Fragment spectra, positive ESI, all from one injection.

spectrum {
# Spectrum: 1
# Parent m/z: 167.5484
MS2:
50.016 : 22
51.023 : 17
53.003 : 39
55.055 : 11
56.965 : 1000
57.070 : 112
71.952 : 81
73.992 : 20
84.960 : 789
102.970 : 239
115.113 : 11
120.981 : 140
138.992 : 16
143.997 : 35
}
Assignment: Reads as inorganic or metal-containing ion. Eluted at 8.4 min.

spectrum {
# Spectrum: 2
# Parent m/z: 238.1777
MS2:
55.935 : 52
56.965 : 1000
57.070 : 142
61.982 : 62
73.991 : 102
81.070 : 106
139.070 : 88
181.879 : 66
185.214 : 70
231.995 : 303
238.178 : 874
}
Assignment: Fragments with one fitting formula: 57.070 C4H9+. Eluted at 8.5 min.

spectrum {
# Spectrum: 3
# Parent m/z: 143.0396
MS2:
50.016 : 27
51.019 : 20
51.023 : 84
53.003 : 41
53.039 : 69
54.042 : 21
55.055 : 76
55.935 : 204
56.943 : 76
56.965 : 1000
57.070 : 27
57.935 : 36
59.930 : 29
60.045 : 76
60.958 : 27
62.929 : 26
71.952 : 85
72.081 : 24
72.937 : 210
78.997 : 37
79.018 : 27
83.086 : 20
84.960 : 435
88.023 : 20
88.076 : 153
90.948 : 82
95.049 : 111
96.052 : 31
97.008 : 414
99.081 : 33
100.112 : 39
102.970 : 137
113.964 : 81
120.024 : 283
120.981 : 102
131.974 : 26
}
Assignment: Fragments with one fitting formula: 95.049 C6H7O+. Eluted at 8.5 min.

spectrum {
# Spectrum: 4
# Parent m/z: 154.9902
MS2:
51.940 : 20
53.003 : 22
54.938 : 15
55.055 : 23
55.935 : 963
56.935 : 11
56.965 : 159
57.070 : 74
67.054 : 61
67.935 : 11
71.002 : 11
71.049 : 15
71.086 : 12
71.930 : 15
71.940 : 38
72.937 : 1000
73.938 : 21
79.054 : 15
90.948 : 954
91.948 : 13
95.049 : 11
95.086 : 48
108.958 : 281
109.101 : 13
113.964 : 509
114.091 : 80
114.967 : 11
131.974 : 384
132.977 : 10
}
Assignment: Reads as inorganic or metal-containing ion. Eluted at 8.5 min.

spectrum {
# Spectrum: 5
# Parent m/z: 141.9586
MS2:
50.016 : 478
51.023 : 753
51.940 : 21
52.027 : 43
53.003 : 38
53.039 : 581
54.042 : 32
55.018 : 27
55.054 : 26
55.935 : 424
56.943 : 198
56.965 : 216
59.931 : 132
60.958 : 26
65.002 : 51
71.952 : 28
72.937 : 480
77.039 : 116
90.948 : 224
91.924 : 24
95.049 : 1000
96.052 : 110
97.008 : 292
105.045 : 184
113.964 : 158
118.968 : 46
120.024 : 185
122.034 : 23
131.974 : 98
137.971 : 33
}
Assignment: Reads as iron adduct ion (FeC3H4NO2+). Eluted at 8.5 min.

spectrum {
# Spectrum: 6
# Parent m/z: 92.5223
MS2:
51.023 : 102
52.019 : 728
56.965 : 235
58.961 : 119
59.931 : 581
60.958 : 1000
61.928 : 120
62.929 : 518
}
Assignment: No annotation. Eluted at 8.5 min.

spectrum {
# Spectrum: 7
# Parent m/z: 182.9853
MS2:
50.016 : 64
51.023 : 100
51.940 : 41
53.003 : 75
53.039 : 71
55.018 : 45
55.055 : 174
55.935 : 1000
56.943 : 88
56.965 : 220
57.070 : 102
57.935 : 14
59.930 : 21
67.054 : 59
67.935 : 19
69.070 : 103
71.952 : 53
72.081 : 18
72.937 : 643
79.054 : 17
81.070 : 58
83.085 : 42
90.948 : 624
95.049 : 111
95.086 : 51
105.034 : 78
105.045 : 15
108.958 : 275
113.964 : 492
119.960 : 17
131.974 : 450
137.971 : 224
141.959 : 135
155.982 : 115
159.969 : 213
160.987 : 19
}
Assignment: Reads as inorganic or metal-containing ion. Eluted at 8.5 min.

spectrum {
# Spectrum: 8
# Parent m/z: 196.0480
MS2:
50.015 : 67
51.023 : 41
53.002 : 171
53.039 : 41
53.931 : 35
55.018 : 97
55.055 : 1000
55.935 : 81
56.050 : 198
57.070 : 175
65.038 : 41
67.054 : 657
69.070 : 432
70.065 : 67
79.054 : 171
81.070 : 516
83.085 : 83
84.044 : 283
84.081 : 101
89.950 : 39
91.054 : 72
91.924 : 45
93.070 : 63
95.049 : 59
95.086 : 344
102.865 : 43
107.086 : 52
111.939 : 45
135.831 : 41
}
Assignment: Fragments with one fitting formula: 91.054 C7H7+, 84.044 C4H6NO+, 56.050 C3H6N+, 55.018 C3H3O+. Possible markers: 84.044 (glutamate or glutamine fragment). Eluted at 8.5 min.

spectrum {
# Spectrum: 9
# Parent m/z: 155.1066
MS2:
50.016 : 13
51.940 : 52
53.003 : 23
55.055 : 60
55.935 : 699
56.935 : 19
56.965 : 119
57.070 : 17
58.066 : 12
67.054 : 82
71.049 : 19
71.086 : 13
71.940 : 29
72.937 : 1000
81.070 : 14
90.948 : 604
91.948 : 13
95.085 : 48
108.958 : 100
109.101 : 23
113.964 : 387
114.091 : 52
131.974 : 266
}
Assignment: Best ion formula, uncertain: C9H15O2+. Some main peaks are unassigned, so the spectrum may be mixed. Eluted at 8.5 min.

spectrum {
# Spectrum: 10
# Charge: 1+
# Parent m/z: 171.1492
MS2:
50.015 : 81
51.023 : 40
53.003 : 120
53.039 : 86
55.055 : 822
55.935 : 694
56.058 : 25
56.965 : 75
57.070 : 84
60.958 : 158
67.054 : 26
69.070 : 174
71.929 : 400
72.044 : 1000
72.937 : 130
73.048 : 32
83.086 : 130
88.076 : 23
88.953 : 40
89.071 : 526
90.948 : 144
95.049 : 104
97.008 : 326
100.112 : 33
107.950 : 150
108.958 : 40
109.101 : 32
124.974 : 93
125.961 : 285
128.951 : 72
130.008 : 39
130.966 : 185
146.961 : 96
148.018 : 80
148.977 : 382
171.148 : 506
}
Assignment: Likely formula C9H18N2O ([M+H]+, ion C9H19N2O+). Eluted at 8.5 min.

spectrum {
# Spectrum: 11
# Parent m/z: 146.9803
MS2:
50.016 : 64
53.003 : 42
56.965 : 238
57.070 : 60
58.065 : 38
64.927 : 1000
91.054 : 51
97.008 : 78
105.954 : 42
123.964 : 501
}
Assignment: Reads as inorganic or metal-containing ion. Eluted at 8.5 min.

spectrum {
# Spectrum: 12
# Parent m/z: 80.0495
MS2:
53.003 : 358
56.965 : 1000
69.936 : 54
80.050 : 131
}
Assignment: Best ion formula, uncertain: C5H6N+. Some main peaks are unassigned, so the spectrum may be mixed. Eluted at 8.5 min.

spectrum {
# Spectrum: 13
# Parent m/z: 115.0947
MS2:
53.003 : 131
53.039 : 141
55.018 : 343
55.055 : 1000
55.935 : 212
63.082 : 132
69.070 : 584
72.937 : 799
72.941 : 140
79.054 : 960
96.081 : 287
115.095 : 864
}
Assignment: [M+H]+ of C6H11NO; best candidate, uncertain: Caprolactam, OC1=NCCCCC1. What was isolated is the M+1 isotope of that ion. Eluted at 8.5 min.

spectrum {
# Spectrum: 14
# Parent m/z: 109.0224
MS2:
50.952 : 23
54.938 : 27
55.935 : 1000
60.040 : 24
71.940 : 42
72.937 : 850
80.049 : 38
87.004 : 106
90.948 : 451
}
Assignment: Reads as inorganic or metal-containing ion. Eluted at 8.5 min.

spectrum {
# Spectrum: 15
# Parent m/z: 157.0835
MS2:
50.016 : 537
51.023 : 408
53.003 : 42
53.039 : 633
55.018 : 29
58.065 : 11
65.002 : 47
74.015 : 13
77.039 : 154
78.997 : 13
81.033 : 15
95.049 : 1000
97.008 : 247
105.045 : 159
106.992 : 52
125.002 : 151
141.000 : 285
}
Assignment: Best ion formula, uncertain: C6H14NaO3+. The call may need more than this one scan. Eluted at 8.5 min.

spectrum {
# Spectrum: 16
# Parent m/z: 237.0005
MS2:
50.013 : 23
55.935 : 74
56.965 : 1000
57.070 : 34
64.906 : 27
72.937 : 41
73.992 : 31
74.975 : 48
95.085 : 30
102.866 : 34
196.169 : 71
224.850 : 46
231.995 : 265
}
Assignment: Reads as calcium adduct ion (CaC8H9N2O2S+). Eluted at 8.6 min.

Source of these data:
Sample origin: Homo sapiens
MS platform: Q Exactive
Study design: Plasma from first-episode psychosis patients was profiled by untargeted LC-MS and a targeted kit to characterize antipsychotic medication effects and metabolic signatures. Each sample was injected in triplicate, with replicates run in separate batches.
Material: plasma
Clinical group: first episode psychosis
Data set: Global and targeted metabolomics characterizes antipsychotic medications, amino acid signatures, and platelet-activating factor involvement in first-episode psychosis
